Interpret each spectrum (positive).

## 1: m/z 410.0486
410.0485 8 C16H16N3O6S2+ precursor
174.0420 5
173.0385 100
129.0487 15 C5H9N2S+
88.1129 12
88.0224 4 C3H6NS+
59.0614 16 C2H7N2+
Annotation: Likely formula C16H15N3O6S2 ([M+H]+, ion C16H16N3O6S2+). Class: Benzothiazines. tR 1.8 min.

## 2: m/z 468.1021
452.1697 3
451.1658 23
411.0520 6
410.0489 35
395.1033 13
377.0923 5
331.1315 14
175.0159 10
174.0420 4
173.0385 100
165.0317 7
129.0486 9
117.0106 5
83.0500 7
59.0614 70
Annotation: By mass alone: 59.0614 C2H7N2+. Formula candidates: C26H18N3O4S+ (score 0.09, explains 77%). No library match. tR 1.8 min.

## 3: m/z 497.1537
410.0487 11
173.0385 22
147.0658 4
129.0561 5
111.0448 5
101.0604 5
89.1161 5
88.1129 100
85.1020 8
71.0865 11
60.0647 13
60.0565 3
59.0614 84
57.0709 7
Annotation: By mass alone: 88.1129 C5H14N+, 85.1020 C6H13+, 71.0865 C5H11+, 59.0614 C2H7N2+, 57.0709 C4H9+. No confident formula. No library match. tR 1.8 min.

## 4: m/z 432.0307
432.0306 31 C16H15N3NaO6S2+ precursor
415.2530 4
356.0147 23 C14H11N3NaO3S2+ (C2H4O3 lost)
196.0240 5
195.0206 100
163.0757 5 C10H11O2+
133.0865 3
119.0861 7 C9H11+
119.0497 9 C8H7O+
102.1286 11
97.0655 3
89.0606 10 C4H9O2+
88.1129 21
59.0614 81 C2H7N2+
Annotation: Ion formula probably C16H15N3NaO6S2+. This ion alone may not settle the call. tR 1.9 min.

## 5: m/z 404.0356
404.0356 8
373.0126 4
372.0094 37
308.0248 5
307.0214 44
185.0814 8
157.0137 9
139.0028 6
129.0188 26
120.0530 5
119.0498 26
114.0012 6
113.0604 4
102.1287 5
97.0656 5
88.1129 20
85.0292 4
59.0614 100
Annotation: Mass differences fit CH4O to 372.0094. By mass alone: 102.1287 C6H16N+, 88.1129 C5H14N+, 59.0614 C2H7N2+. No confident formula. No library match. tR 1.9 min.

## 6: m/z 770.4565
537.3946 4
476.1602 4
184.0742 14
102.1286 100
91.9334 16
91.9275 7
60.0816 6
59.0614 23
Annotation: By mass alone: 102.1286 C6H16N+, 60.0816 C3H10N+, 59.0614 C2H7N2+. No confident formula. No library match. tR 6.0 min.

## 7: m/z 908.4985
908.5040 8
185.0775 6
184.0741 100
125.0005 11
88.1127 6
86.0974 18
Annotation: By mass alone: 88.1127 C5H14N+, 86.0974 C5H12N+. No confident formula. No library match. tR 8.2 min.

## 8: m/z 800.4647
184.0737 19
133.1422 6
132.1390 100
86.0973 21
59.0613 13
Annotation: By mass alone: 132.1390 C7H18NO+, 86.0973 C5H12N+, 59.0613 C2H7N2+. No confident formula. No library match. tR 9.5 min.

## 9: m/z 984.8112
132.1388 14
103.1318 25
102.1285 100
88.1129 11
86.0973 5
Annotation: By mass alone: 132.1388 C7H18NO+, 102.1285 C6H16N+, 88.1129 C5H14N+, 86.0973 C5H12N+. No confident formula. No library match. tR 16.3 min.

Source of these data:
Source: Homo sapiens
MS platform: Q-Exactive
Study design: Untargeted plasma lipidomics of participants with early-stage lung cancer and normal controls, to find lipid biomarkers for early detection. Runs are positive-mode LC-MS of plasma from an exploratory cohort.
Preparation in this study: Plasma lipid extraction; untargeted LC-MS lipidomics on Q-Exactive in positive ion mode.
Material: plasma
Clinical group: early-stage lung cancer
Method: positive mode LC-MS, Q-Exactive
Study: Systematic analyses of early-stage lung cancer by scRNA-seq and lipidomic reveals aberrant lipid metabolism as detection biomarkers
